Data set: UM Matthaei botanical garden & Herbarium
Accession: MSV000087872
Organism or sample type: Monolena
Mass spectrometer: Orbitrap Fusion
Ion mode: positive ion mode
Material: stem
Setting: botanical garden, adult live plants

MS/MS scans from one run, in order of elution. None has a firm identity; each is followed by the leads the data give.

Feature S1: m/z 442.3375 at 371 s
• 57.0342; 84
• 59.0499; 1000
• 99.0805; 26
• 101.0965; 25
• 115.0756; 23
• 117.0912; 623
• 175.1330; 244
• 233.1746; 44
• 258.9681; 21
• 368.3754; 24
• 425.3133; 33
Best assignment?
Likely PPG (7), CC(O)COC(C)COC(C)COC(C)COC(C)COC(C)COC(C)CO (C21H44O8, [M+NH4]+). Likely class: Organooxygen compounds.
Structure candidates for C21H44O8 [M+NH4]+, most likely first: PPG (7), CC(O)COC(C)COC(C)COC(C)COC(C)COC(C)COC(C)CO 0.86 | CC(O)COCC(C)OCC(C)OCC(C)OCC(C)OCC(C)OCC(C)O 0.03 | none of these 0.11
Fragment ions: m/z 57.0342 C3H5O+ | m/z 59.0499 C3H7O+ | m/z 117.0912 C6H13O2+ | m/z 175.1330 C9H19O3+ | m/z 233.1746 C12H25O4+

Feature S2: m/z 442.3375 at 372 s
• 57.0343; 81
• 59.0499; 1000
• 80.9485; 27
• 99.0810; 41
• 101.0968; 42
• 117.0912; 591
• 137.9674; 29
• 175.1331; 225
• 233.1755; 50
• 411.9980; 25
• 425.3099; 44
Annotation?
Likely PPG (7), CC(O)COC(C)COC(C)COC(C)COC(C)COC(C)COC(C)CO (C21H44O8, [M+NH4]+).
Structure candidates for C21H44O8 [M+NH4]+, most likely first: PPG (7), CC(O)COC(C)COC(C)COC(C)COC(C)COC(C)COC(C)CO 0.86 | CC(O)COCC(C)OCC(C)OCC(C)OCC(C)OCC(C)OCC(C)O 0.03 | none of these 0.11
Fragment ions: m/z 57.0343 C3H5O+ | m/z 59.0499 C3H7O+ | m/z 99.0810 C6H11O+ | m/z 101.0968 C6H13O+ | m/z 117.0912 C6H13O2+ | m/z 175.1331 C9H19O3+ | m/z 233.1755 C12H25O4+ | m/z 425.3099 C21H45O8+ (loss of NH3)

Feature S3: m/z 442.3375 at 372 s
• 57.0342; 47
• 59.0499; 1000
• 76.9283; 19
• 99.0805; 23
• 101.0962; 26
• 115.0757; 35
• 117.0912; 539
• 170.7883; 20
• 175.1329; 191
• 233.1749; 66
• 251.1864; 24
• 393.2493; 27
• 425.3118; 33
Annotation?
Likely PPG (7), CC(O)COC(C)COC(C)COC(C)COC(C)COC(C)COC(C)CO (C21H44O8, [M+NH4]+).
Structure candidates for C21H44O8 [M+NH4]+, most likely first: PPG (7), CC(O)COC(C)COC(C)COC(C)COC(C)COC(C)COC(C)CO 0.86 | CC(O)COCC(C)OCC(C)OCC(C)OCC(C)OCC(C)OCC(C)O 0.03 | none of these 0.11
Fragment ions: m/z 57.0342 C3H5O+ | m/z 59.0499 C3H7O+ | m/z 117.0912 C6H13O2+ | m/z 175.1329 C9H19O3+ | m/z 233.1749 C12H25O4+

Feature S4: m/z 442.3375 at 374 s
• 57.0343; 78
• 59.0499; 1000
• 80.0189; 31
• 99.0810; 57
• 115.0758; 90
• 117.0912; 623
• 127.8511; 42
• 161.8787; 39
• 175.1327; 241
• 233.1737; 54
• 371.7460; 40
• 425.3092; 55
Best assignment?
Likely PPG (7), CC(O)COC(C)COC(C)COC(C)COC(C)COC(C)COC(C)CO (C21H44O8, [M+NH4]+).
Structure candidates for C21H44O8 [M+NH4]+, most likely first: PPG (7), CC(O)COC(C)COC(C)COC(C)COC(C)COC(C)COC(C)CO 0.86 | CC(O)COCC(C)OCC(C)OCC(C)OCC(C)OCC(C)OCC(C)O 0.03 | none of these 0.11
Fragment ions: m/z 57.0343 C3H5O+ | m/z 59.0499 C3H7O+ | m/z 99.0810 C6H11O+ | m/z 115.0758 C6H11O2+ | m/z 117.0912 C6H13O2+ | m/z 175.1327 C9H19O3+ | m/z 425.3092 C21H45O8+ (loss of NH3)

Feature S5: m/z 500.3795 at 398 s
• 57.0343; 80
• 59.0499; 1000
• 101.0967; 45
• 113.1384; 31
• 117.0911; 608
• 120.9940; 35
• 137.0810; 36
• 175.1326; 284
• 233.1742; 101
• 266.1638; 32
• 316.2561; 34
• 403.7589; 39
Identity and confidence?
Likely PPG (8), CC(O)COC(C)COC(C)COC(C)COC(C)COC(C)COC(C)COC(C)CO (C24H50O9, [M+NH4]+).
Structure candidates for C24H50O9 [M+NH4]+, most likely first: PPG (8), CC(O)COC(C)COC(C)COC(C)COC(C)COC(C)COC(C)COC(C)CO 0.72 | CC(O)COC(C)COC(C)COC(C)COCC(C)OCC(C)OCC(C)OCC(C)O 0.06 | none of these 0.22
Fragment ions: m/z 57.0343 C3H5O+ | m/z 59.0499 C3H7O+ | m/z 101.0967 C6H13O+ | m/z 117.0911 C6H13O2+ | m/z 175.1326 C9H19O3+ | m/z 233.1742 C12H25O4+

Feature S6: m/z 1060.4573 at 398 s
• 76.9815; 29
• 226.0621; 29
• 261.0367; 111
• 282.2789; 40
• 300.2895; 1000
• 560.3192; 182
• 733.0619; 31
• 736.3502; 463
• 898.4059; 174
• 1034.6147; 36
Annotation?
Precursor loses C6H10O5 to 898.4059, C12H20O10 to 736.3502. No formula scored well. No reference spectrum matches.

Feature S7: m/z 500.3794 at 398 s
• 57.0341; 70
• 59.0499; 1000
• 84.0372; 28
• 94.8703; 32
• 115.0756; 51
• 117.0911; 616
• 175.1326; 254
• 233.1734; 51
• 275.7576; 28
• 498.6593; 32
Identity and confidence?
Likely PPG (8), CC(O)COC(C)COC(C)COC(C)COC(C)COC(C)COC(C)COC(C)CO (C24H50O9, [M+NH4]+).
Structure candidates for C24H50O9 [M+NH4]+, most likely first: PPG (8), CC(O)COC(C)COC(C)COC(C)COC(C)COC(C)COC(C)COC(C)CO 0.72 | CC(O)COC(C)COC(C)COC(C)COCC(C)OCC(C)OCC(C)OCC(C)O 0.06 | none of these 0.22
Fragment ions: m/z 57.0341 C3H5O+ | m/z 59.0499 C3H7O+ | m/z 115.0756 C6H11O2+ | m/z 117.0911 C6H13O2+ | m/z 175.1326 C9H19O3+

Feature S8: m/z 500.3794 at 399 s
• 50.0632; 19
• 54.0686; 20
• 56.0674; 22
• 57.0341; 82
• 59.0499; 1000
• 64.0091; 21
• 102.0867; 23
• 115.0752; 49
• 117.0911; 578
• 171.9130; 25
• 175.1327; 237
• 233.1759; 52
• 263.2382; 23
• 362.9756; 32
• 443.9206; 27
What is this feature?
Likely PPG (8), CC(O)COC(C)COC(C)COC(C)COC(C)COC(C)COC(C)COC(C)CO (C24H50O9, [M+NH4]+).
Structure candidates for C24H50O9 [M+NH4]+, most likely first: PPG (8), CC(O)COC(C)COC(C)COC(C)COC(C)COC(C)COC(C)COC(C)CO 0.72 | CC(O)COC(C)COC(C)COC(C)COCC(C)OCC(C)OCC(C)OCC(C)O 0.06 | none of these 0.22
Fragment ions: m/z 57.0341 C3H5O+ | m/z 59.0499 C3H7O+ | m/z 115.0752 C6H11O2+ | m/z 117.0911 C6H13O2+ | m/z 175.1327 C9H19O3+ | m/z 233.1759 C12H25O4+

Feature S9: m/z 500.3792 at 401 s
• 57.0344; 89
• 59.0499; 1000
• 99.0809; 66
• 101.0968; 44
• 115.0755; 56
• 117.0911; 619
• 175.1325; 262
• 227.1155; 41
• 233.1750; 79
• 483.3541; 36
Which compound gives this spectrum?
Likely PPG (8), CC(O)COC(C)COC(C)COC(C)COC(C)COC(C)COC(C)COC(C)CO (C24H50O9, [M+NH4]+).
Structure candidates for C24H50O9 [M+NH4]+, most likely first: PPG (8), CC(O)COC(C)COC(C)COC(C)COC(C)COC(C)COC(C)COC(C)CO 0.72 | CC(O)COC(C)COC(C)COC(C)COCC(C)OCC(C)OCC(C)OCC(C)O 0.06 | none of these 0.22
Fragment ions: m/z 57.0344 C3H5O+ | m/z 59.0499 C3H7O+ | m/z 99.0809 C6H11O+ | m/z 101.0968 C6H13O+ | m/z 115.0755 C6H11O2+ | m/z 117.0911 C6H13O2+ | m/z 175.1325 C9H19O3+ | m/z 233.1750 C12H25O4+

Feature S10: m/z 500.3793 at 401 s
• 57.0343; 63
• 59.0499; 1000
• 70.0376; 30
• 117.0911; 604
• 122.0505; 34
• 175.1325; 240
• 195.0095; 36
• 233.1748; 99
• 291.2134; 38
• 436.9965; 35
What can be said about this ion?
Likely PPG (8), CC(O)COC(C)COC(C)COC(C)COC(C)COC(C)COC(C)COC(C)CO (C24H50O9, [M+NH4]+).
Structure candidates for C24H50O9 [M+NH4]+, most likely first: PPG (8), CC(O)COC(C)COC(C)COC(C)COC(C)COC(C)COC(C)COC(C)CO 0.72 | CC(O)COC(C)COC(C)COC(C)COCC(C)OCC(C)OCC(C)OCC(C)O 0.06 | none of these 0.22
Fragment ions: m/z 57.0343 C3H5O+ | m/z 59.0499 C3H7O+ | m/z 117.0911 C6H13O2+ | m/z 175.1325 C9H19O3+ | m/z 233.1748 C12H25O4+

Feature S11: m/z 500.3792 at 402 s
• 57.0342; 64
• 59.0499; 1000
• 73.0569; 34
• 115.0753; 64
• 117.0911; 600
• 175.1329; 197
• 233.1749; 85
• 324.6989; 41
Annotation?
Likely PPG (8), CC(O)COC(C)COC(C)COC(C)COC(C)COC(C)COC(C)COC(C)CO (C24H50O9, [M+NH4]+).
Structure candidates for C24H50O9 [M+NH4]+, most likely first: PPG (8), CC(O)COC(C)COC(C)COC(C)COC(C)COC(C)COC(C)COC(C)CO 0.72 | CC(O)COC(C)COC(C)COC(C)COCC(C)OCC(C)OCC(C)OCC(C)O 0.06 | none of these 0.22
Fragment ions: m/z 57.0342 C3H5O+ | m/z 59.0499 C3H7O+ | m/z 115.0753 C6H11O2+ | m/z 117.0911 C6H13O2+ | m/z 175.1329 C9H19O3+ | m/z 233.1749 C12H25O4+

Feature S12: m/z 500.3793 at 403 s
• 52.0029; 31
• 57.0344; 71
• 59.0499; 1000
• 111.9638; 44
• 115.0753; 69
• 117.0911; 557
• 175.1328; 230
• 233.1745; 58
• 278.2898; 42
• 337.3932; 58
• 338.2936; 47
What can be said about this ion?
Likely PPG (8), CC(O)COC(C)COC(C)COC(C)COC(C)COC(C)COC(C)COC(C)CO (C24H50O9, [M+NH4]+).
Structure candidates for C24H50O9 [M+NH4]+, most likely first: PPG (8), CC(O)COC(C)COC(C)COC(C)COC(C)COC(C)COC(C)COC(C)CO 0.72 | CC(O)COC(C)COC(C)COC(C)COCC(C)OCC(C)OCC(C)OCC(C)O 0.06 | none of these 0.22
Fragment ions: m/z 57.0344 C3H5O+ | m/z 59.0499 C3H7O+ | m/z 115.0753 C6H11O2+ | m/z 117.0911 C6H13O2+ | m/z 175.1328 C9H19O3+ | m/z 233.1745 C12H25O4+

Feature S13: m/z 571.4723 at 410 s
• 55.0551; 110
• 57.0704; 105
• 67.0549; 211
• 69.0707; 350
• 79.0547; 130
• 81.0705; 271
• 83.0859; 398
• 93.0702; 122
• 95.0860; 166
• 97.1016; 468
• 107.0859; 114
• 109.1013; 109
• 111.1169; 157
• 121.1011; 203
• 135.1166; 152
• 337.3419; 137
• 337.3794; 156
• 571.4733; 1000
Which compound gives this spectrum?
Ion formula probably C37H63O4+.
Fragment ions: m/z 55.0551 C4H7+ | m/z 57.0704 C4H9+ | m/z 67.0549 C5H7+ | m/z 69.0707 C5H9+ | m/z 79.0547 C6H7+ | m/z 81.0705 C6H9+ | m/z 83.0859 C6H11+ | m/z 93.0702 C7H9+ | m/z 95.0860 C7H11+ | m/z 97.1016 C7H13+ | m/z 107.0859 C8H11+ | m/z 109.1013 C8H13+ | m/z 111.1169 C8H15+ | m/z 121.1011 C9H13+ | m/z 135.1166 C10H15+ | m/z 571.4733 precursor

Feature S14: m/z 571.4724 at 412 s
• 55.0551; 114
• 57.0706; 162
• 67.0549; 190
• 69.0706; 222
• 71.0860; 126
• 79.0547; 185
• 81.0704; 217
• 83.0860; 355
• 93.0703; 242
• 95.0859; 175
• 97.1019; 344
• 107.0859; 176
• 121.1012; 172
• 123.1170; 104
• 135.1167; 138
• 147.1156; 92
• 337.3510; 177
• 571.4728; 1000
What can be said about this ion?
Ion formula probably C37H63O4+.
Fragment ions: m/z 55.0551 C4H7+ | m/z 57.0706 C4H9+ | m/z 67.0549 C5H7+ | m/z 69.0706 C5H9+ | m/z 71.0860 C5H11+ | m/z 79.0547 C6H7+ | m/z 81.0704 C6H9+ | m/z 83.0860 C6H11+ | m/z 93.0703 C7H9+ | m/z 95.0859 C7H11+ | m/z 97.1019 C7H13+ | m/z 107.0859 C8H11+ | m/z 121.1012 C9H13+ | m/z 123.1170 C9H15+ | m/z 135.1167 C10H15+ | m/z 571.4728 precursor

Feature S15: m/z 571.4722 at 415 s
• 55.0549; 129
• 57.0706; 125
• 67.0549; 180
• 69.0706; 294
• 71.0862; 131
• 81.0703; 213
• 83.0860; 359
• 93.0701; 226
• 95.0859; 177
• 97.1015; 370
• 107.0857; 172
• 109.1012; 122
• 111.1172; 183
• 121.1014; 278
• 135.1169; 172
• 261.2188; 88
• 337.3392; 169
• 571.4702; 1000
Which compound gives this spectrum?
Ion formula probably C37H63O4+.
Fragment ions: m/z 55.0549 C4H7+ | m/z 57.0706 C4H9+ | m/z 67.0549 C5H7+ | m/z 69.0706 C5H9+ | m/z 71.0862 C5H11+ | m/z 81.0703 C6H9+ | m/z 83.0860 C6H11+ | m/z 93.0701 C7H9+ | m/z 95.0859 C7H11+ | m/z 97.1015 C7H13+ | m/z 107.0857 C8H11+ | m/z 109.1012 C8H13+ | m/z 111.1172 C8H15+ | m/z 121.1014 C9H13+ | m/z 135.1169 C10H15+ | m/z 571.4702 precursor

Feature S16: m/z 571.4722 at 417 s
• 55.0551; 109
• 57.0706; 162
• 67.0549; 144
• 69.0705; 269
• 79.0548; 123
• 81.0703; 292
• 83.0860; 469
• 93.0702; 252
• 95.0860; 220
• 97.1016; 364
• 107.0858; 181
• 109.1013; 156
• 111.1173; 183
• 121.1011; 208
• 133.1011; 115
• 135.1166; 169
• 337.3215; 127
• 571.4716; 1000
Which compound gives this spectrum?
Ion formula probably C37H63O4+.
Fragment ions: m/z 55.0551 C4H7+ | m/z 57.0706 C4H9+ | m/z 67.0549 C5H7+ | m/z 69.0705 C5H9+ | m/z 79.0548 C6H7+ | m/z 81.0703 C6H9+ | m/z 83.0860 C6H11+ | m/z 93.0702 C7H9+ | m/z 95.0860 C7H11+ | m/z 97.1016 C7H13+ | m/z 107.0858 C8H11+ | m/z 109.1013 C8H13+ | m/z 111.1173 C8H15+ | m/z 121.1011 C9H13+ | m/z 133.1011 C10H13+ | m/z 135.1166 C10H15+ | m/z 571.4716 precursor

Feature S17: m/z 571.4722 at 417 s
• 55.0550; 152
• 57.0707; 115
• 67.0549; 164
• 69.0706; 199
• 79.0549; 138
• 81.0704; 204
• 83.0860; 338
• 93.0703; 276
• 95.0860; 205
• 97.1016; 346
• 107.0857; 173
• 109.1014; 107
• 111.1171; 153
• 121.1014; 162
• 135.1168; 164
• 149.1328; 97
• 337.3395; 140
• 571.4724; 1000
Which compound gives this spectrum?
Ion formula probably C37H63O4+.
Fragment ions: m/z 55.0550 C4H7+ | m/z 57.0707 C4H9+ | m/z 67.0549 C5H7+ | m/z 69.0706 C5H9+ | m/z 79.0549 C6H7+ | m/z 81.0704 C6H9+ | m/z 83.0860 C6H11+ | m/z 93.0703 C7H9+ | m/z 95.0860 C7H11+ | m/z 97.1016 C7H13+ | m/z 107.0857 C8H11+ | m/z 109.1014 C8H13+ | m/z 111.1171 C8H15+ | m/z 121.1014 C9H13+ | m/z 135.1168 C10H15+ | m/z 149.1328 C11H17+ | m/z 571.4724 precursor

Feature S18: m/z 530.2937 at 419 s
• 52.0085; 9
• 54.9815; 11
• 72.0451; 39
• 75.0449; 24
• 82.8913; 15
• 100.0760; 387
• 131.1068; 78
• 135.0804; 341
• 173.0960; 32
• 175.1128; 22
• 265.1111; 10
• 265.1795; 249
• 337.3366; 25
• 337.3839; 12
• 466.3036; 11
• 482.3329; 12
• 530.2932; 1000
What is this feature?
Ion formula probably C26H44NO10+. This scan alone may not settle the call.
Fragment ions: m/z 75.0449 C3H7O2+ | m/z 131.1068 C7H15O2+ | m/z 135.0804 C9H11O+ | m/z 173.0960 C12H13O+ | m/z 175.1128 C12H15O+ | m/z 265.1795 C16H25O3+ | m/z 530.2932 precursor

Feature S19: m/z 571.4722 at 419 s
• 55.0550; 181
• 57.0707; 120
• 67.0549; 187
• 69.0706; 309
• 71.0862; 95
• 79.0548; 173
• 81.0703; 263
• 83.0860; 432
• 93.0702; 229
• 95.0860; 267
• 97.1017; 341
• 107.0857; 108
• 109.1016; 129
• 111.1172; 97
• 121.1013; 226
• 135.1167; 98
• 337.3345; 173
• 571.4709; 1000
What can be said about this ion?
Ion formula probably C37H63O4+.
Fragment ions: m/z 55.0550 C4H7+ | m/z 57.0707 C4H9+ | m/z 67.0549 C5H7+ | m/z 69.0706 C5H9+ | m/z 71.0862 C5H11+ | m/z 79.0548 C6H7+ | m/z 81.0703 C6H9+ | m/z 83.0860 C6H11+ | m/z 93.0702 C7H9+ | m/z 95.0860 C7H11+ | m/z 97.1017 C7H13+ | m/z 107.0857 C8H11+ | m/z 109.1016 C8H13+ | m/z 111.1172 C8H15+ | m/z 121.1013 C9H13+ | m/z 135.1167 C10H15+ | m/z 571.4709 precursor

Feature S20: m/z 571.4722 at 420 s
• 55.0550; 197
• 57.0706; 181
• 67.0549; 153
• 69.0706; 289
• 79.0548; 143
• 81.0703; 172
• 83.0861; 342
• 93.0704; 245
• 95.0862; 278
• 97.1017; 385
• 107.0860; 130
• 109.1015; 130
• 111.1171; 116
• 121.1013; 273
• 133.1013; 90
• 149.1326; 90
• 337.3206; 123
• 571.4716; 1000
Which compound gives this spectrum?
Ion formula probably C37H63O4+.
Fragment ions: m/z 55.0550 C4H7+ | m/z 57.0706 C4H9+ | m/z 67.0549 C5H7+ | m/z 69.0706 C5H9+ | m/z 79.0548 C6H7+ | m/z 81.0703 C6H9+ | m/z 83.0861 C6H11+ | m/z 93.0704 C7H9+ | m/z 95.0862 C7H11+ | m/z 97.1017 C7H13+ | m/z 107.0860 C8H11+ | m/z 109.1015 C8H13+ | m/z 111.1171 C8H15+ | m/z 121.1013 C9H13+ | m/z 133.1013 C10H13+ | m/z 149.1326 C11H17+ | m/z 571.4716 precursor

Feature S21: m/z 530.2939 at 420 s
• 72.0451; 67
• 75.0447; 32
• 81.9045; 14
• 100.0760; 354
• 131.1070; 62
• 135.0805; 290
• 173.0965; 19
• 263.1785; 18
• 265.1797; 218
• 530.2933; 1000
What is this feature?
Fragments with one fitting formula: 131.1070 C7H15O2+, 100.0760 C5H10NO+, 75.0447 C3H7O2+, 72.0451 C3H6NO+. Ranked ion formulas (unconfirmed): C24H45NNaO10+ (score 0.28, explains 96%); C30H44NO5S+ (score 0.14, explains 96%); C26H44NO10+ (score 0.14, explains 96%). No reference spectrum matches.

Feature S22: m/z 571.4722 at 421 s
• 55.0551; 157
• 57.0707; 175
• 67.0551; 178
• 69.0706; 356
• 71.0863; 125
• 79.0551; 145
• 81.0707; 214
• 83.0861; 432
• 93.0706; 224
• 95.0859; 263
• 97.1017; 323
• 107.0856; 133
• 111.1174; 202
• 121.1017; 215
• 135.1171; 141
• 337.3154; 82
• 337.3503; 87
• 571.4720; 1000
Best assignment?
Ion formula probably C37H63O4+.
Fragment ions: m/z 55.0551 C4H7+ | m/z 57.0707 C4H9+ | m/z 67.0551 C5H7+ | m/z 69.0706 C5H9+ | m/z 71.0863 C5H11+ | m/z 79.0551 C6H7+ | m/z 81.0707 C6H9+ | m/z 83.0861 C6H11+ | m/z 93.0706 C7H9+ | m/z 95.0859 C7H11+ | m/z 97.1017 C7H13+ | m/z 107.0856 C8H11+ | m/z 111.1174 C8H15+ | m/z 121.1017 C9H13+ | m/z 135.1171 C10H15+ | m/z 571.4720 precursor

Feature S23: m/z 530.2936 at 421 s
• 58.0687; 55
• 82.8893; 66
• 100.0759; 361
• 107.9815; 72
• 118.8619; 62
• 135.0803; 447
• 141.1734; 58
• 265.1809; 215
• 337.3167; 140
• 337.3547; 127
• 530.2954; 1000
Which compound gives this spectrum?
Fragments with one fitting formula: 100.0759 C5H10NO+. Ranked ion formulas (unconfirmed): C24H45NNaO10+ (score 0.24, explains 54%). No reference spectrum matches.

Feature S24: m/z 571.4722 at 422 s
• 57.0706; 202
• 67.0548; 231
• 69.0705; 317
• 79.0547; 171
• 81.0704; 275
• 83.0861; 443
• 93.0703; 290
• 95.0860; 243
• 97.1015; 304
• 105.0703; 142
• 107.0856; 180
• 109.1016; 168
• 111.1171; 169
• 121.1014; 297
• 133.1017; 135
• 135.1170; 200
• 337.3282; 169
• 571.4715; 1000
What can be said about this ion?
Ion formula probably C37H63O4+.
Fragment ions: m/z 57.0706 C4H9+ | m/z 67.0548 C5H7+ | m/z 69.0705 C5H9+ | m/z 79.0547 C6H7+ | m/z 81.0704 C6H9+ | m/z 83.0861 C6H11+ | m/z 93.0703 C7H9+ | m/z 95.0860 C7H11+ | m/z 97.1015 C7H13+ | m/z 105.0703 C8H9+ | m/z 107.0856 C8H11+ | m/z 109.1016 C8H13+ | m/z 111.1171 C8H15+ | m/z 121.1014 C9H13+ | m/z 133.1017 C10H13+ | m/z 135.1170 C10H15+ | m/z 571.4715 precursor

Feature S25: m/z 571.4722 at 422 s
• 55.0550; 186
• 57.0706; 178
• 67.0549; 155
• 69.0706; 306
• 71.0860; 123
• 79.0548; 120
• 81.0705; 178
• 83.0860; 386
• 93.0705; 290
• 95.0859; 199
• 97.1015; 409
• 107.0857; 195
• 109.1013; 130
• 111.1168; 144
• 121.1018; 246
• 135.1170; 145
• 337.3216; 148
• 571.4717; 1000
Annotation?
Ion formula probably C37H63O4+.
Fragment ions: m/z 55.0550 C4H7+ | m/z 57.0706 C4H9+ | m/z 67.0549 C5H7+ | m/z 69.0706 C5H9+ | m/z 71.0860 C5H11+ | m/z 79.0548 C6H7+ | m/z 81.0705 C6H9+ | m/z 83.0860 C6H11+ | m/z 93.0705 C7H9+ | m/z 95.0859 C7H11+ | m/z 97.1015 C7H13+ | m/z 107.0857 C8H11+ | m/z 109.1013 C8H13+ | m/z 111.1168 C8H15+ | m/z 121.1018 C9H13+ | m/z 135.1170 C10H15+ | m/z 571.4717 precursor
